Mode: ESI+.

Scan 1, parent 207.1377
84.960 448
91.054 286 C7H7+ (loss of C6H12O2)
119.049 287 C8H7O+ (loss of C5H12O)
147.044 291
147.116 325 C11H15+ (loss of C2H4O2)
149.096 380 C10H13O+ (loss of C3H6O)
151.075 349 C9H11O2+ (loss of C4H8)
164.046 358
179.070 423
207.138 999 C13H19O2+ (precursor)
Annotation: Ion formula C13H19O2+; adduct and structure open. Retention time: 276 s.

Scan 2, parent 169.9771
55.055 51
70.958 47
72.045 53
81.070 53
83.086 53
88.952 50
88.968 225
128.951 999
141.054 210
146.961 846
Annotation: Reads as inorganic or metal-containing ion. Retention time: 304 s.

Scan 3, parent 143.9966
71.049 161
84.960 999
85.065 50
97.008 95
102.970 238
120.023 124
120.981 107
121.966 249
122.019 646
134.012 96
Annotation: Reads as inorganic or metal-containing ion. This scan alone may not settle the call. Retention time: 284 s.

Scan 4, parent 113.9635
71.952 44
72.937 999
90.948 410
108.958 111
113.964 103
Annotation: Probably not a sample metabolite as such: iron adduct ion, FeC2H4NO+. Retention time: 295 s.

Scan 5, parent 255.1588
57.070 104 C4H9+ (loss of C10H14O4)
84.960 85
95.086 104 C7H11+ (loss of C7H12O4)
109.101 256 C8H13+ (loss of C6H10O4)
139.075 116 C8H11O2+ (loss of C6H12O2)
149.133 92 C11H17+ (loss of C3H6O4)
151.149 225 C11H19+ (loss of C3H4O4)
195.138 999 C12H19O2+ (loss of C2H4O2)
204.933 96
250.939 117
Annotation: Likely formula C14H22O4 ([M+H]+, ion C14H23O4+). Retention time: 285 s.

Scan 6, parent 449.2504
71.049 55 C4H7O+
147.957 75
177.129 57
202.132 63
311.836 66
333.167 427 C17H26NaO5+ (loss of C6H12O2)
347.187 71
391.208 75 C20H32NaO6+ (loss of C3H6O)
449.252 999 C23H38NaO7+ (precursor)
Annotation: Best ion formula, uncertain: C23H38NaO7+. Retention time: 270 s.
Chance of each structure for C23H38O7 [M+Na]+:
- 0.17 CCC(C)C(=O)OC1CC(O)CC2C=CC(C)C(CCC(O)CC(O)CC(=O)O)C21
- 0.83 not listed

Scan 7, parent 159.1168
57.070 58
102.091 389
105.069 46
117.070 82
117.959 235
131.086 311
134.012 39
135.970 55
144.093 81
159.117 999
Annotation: Ion formula C12H15+; adduct and structure open. This scan alone may not settle the call. Retention time: 287 s.

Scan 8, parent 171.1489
55.055 456 C4H7+ (loss of C5H12N2O)
57.070 347 C4H9+ (loss of C5H10N2O)
72.045 786 C3H6NO+ (loss of C6H13N)
83.086 539 C6H11+ (loss of C3H8N2O)
89.071 999 C3H9N2O+ (loss of C6H10)
97.101 413 C7H13+ (loss of C2H6N2O)
125.961 304
130.966 519
148.977 961
171.150 949 C9H19N2O+ (precursor)
Annotation: [M+H]+ of C9H18N2O; best candidate, uncertain: 3-Cyclohexyl-1,1-dimethylurea, CN(C)C(=O)NC1CCCCC1. Retention time: 313 s.
Chance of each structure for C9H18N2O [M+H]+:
- 0.57 3-Cyclohexyl-1,1-dimethylurea, CN(C)C(=O)NC1CCCCC1
- 0.43 not listed

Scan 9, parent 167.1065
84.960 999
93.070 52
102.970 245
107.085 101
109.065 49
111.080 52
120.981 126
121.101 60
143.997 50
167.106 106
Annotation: Likely formula C10H14O2 ([M+H]+, ion C10H15O2+). Much of the strong signal is not assigned to this ion. Retention time: 288 s.

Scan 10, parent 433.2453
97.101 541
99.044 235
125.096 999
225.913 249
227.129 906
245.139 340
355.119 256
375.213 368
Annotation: Low-mass fragments fit 125.096 C8H13O+, 99.044 C5H7O2+, 97.101 C7H13+. Retention time: 278 s.

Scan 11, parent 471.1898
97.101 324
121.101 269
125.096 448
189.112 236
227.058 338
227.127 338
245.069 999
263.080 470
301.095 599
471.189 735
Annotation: Low-mass fragments fit 125.096 C8H13O+, 121.101 C9H13+, 97.101 C7H13+. Ranked ion formulas (unconfirmed): C20H31N4O7S+ (92% of fragment height). Retention time: 273 s.

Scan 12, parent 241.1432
57.070 312 C4H9+ (loss of C9H12O4)
81.070 303 C6H9+ (loss of C7H12O4)
93.070 306 C7H9+ (loss of C6H12O4)
95.085 171 C7H11+ (loss of C6H10O4)
121.101 395 C9H13+ (loss of C4H8O4)
139.112 543 C9H15O+ (loss of C4H6O3)
169.059 649
178.064 184
203.127 332 C10H19O4+ (loss of C3H2)
241.141 999 C13H21O4+ (precursor)
Annotation: Ion formula C13H21O4+; adduct and structure open. Another ion of the same compound would help confirm this. Retention time: 292 s.

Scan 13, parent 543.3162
55.055 424 C4H7+
83.086 999 C6H11+
97.101 841 C7H13+
107.085 249 C8H11+
111.080 400 C7H11O+
125.096 964 C8H13O+
157.086 190 C8H13O3+
175.096 465 C8H15O4+
189.112 732 C9H17O4+
227.127 277 C12H19O4+
Annotation: Best ion formula, uncertain: C28H47O10+. This scan alone may not settle the call. Retention time: 317 s.

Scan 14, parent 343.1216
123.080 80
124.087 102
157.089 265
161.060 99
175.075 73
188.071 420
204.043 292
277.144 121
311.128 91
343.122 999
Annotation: Ranked ion formulas (unconfirmed): C17H19N4O2S+ (69% of fragment height). If right, neutral C17H18N4O2S, [M+H]+. Assuming C17H19N4O2S+: assigned ions: 277.144 C17H17N4+, 188.071 C11H10NO2+, 175.075 C11H11O2+, 161.060 C10H9O2+, 124.087 C6H10N3+, 123.080 C8H11O+. Retention time: 280 s.

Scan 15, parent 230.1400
67.054 87 C5H7+ (loss of C7H9N5)
71.972 40
83.086 52 C6H11+ (loss of C6H5N5)
84.960 52
105.070 55 C8H9+ (loss of C4H7N5)
109.101 116 C8H13+ (loss of C4H3N5)
148.086 108 C8H10N3+ (loss of C4H6N2)
230.140 999 C12H16N5+ (precursor)
Annotation: Likely formula C12H15N5 ([M+H]+, ion C12H16N5+). Retention time: 290 s.
Chance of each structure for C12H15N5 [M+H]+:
- 0.17 Cc1cc(Nc2cc(C)nc(C)n2)nc(C)n1
- 0.04 Cc1cc(Nc2nc(C)cc(C)n2)nc(C)n1 (in silico)
- 0.79 not listed

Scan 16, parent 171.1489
55.055 513 C4H7+ (loss of C5H12N2O)
72.045 574 C3H6NO+ (loss of C6H13N)
83.086 587 C6H11+ (loss of C3H8N2O)
89.071 759 C3H9N2O+ (loss of C6H10)
97.101 692 C7H13+ (loss of C2H6N2O)
125.096 177 C8H13O+ (loss of CH6N2)
130.966 250
143.085 227
148.977 556
171.149 999 C9H19N2O+ (precursor)
Annotation: Likely formula C9H18N2O ([M+H]+, ion C9H19N2O+). Retention time: 272 s.
Chance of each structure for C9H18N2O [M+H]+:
- 0.21 3-Cyclohexyl-1,1-dimethylurea, CN(C)C(=O)NC1CCCCC1
- 0.79 not listed

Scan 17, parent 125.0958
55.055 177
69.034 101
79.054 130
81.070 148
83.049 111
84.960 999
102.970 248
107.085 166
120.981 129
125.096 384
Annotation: Likely formula C8H12O ([M+H]+, ion C8H13O+). Retention time: 263 s.

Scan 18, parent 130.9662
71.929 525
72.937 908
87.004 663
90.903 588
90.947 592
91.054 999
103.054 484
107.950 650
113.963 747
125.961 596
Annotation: Reads as inorganic or metal-containing ion. Retention time: 305 s.

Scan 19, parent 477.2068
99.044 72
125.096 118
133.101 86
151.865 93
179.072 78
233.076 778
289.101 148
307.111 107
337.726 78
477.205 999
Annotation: Low-mass fragments fit 133.101 C10H13+, 125.096 C8H13O+, 99.044 C5H7O2+. Retention time: 277 s.

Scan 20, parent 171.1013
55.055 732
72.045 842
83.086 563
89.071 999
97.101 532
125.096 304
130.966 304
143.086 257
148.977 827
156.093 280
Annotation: Ion formula C9H15O3+; adduct and structure open. May be an in-source fragment. Retention time: 274 s.

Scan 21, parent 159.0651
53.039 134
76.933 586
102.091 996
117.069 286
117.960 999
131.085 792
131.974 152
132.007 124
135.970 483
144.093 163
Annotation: Reads as inorganic or metal-containing ion. This scan alone may not settle the call. Retention time: 300 s.

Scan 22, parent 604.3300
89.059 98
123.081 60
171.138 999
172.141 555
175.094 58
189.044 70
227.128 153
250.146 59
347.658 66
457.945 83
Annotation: Low-mass fragments fit 171.138 C10H19O2+, 123.081 C8H11O+, 89.059 C4H9O2+. Retention time: 316 s.

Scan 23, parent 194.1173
58.066 176 C3H8N+ (loss of C8H8O2)
71.952 66
107.085 28 C8H11+ (loss of C3H5NO2)
135.044 618 C8H7O2+ (loss of C3H9N)
194.117 999 C11H16NO2+ (precursor)
Annotation: Likely formula C11H16NO2 ([M]+, ion C11H16NO2+). Retention time: 311 s.
Chance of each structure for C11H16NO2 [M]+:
- 0.53 (4-carboxyphenyl)methyl-trimethylazanium, C[N+](C)(C)Cc1ccc(C(=O)O)cc1
- 0.06 (3-carboxyphenyl)methyl-trimethylazanium, C[N+](C)(C)Cc1cccc(C(=O)O)c1
- 0.41 not listed

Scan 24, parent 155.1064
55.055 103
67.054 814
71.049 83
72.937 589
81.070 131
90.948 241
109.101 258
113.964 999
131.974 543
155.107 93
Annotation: Likely formula C9H14O2 ([M+H]+, ion C9H15O2+). Much of the strong signal is not assigned to this ion. Retention time: 265 s.

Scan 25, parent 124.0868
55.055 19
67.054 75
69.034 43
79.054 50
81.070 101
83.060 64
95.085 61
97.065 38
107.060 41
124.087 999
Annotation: Ion formula C6H10N3+; adduct and structure open. Retention time: 271 s.

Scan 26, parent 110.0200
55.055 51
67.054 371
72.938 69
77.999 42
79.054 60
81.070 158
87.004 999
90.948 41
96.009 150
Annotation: Probably not a sample metabolite as such: magnesium adduct ion, MgC2H4N3O+. This scan alone may not settle the call. Retention time: 303 s.

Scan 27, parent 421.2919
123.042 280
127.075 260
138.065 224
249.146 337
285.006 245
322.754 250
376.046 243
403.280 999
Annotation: Low-mass fragments fit 127.075 C7H11O2+. Retention time: 285 s.

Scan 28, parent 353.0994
59.971 50
69.033 54 C4H5O+
93.070 64 C7H9+
109.101 59 C8H13+
134.941 61
163.112 53 C11H15O+ (loss of C7H3NaO5)
234.105 59
314.686 58
353.099 999 C18H18NaO6+ (precursor)
Annotation: Best ion formula, uncertain: C18H18NaO6+. This scan alone may not settle the call. Retention time: 296 s.

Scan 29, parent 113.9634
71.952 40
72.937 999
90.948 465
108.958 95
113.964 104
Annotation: Probably not a sample metabolite as such: iron adduct ion, FeC2H4NO+. Retention time: 264 s.

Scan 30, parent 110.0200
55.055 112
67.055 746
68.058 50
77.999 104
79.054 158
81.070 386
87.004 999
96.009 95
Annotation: No annotation. Retention time: 271 s.

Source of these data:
Organism: Homo sapiens
Mass spectrometer: Q Exactive
Sample metadata: extract: ethanol-water (9:1); time: visit 1; method: C18 reverse phase, positive mode, Q Exactive; material: stool; treatment: sleep restriction/sleep loss
Title: ONR Primary - Stool
